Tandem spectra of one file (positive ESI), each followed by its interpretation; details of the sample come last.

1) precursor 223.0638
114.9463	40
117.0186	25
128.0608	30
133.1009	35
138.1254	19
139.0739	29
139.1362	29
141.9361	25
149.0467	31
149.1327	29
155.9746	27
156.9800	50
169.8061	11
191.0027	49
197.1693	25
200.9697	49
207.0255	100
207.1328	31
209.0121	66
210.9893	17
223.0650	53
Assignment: By mass alone: 117.0186 C4H5O4+. tR 475 s.

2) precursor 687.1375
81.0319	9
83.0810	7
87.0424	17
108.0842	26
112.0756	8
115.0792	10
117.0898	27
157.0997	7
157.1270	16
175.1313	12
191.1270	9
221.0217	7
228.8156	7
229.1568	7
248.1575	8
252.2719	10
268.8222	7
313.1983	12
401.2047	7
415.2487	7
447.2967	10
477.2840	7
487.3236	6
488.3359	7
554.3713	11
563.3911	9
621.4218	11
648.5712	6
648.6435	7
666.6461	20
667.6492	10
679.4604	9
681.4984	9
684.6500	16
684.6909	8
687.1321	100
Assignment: By mass alone: 112.0756 C6H10NO+. tR 522 s.

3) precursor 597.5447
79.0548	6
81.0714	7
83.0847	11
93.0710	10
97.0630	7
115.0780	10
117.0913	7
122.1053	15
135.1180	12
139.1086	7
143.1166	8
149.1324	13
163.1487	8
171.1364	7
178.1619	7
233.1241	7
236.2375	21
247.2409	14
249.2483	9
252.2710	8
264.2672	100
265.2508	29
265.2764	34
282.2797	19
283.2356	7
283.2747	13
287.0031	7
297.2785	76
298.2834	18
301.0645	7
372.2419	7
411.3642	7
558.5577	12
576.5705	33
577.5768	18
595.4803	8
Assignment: Best ion formula, uncertain: C37H73O5+. This scan alone may not settle the call. Much of the strong signal is not assigned to this ion. tR 528 s.

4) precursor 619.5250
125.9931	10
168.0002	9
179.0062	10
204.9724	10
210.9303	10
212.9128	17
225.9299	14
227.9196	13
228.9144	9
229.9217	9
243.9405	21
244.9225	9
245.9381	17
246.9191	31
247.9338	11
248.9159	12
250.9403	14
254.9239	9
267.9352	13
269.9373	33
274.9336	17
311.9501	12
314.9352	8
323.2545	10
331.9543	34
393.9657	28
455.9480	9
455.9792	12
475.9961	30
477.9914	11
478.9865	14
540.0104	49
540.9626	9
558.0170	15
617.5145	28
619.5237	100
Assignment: Likely inorganic or metal-containing ion. (p = 0.65). tR 535 s.

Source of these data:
Organism or sample type: Homo sapiens
MS platform: maXis
Extract: 90% EtOH
Material: stool
Clinical group: born by C-section
Treatment: antibiotic use within <1 week
Study: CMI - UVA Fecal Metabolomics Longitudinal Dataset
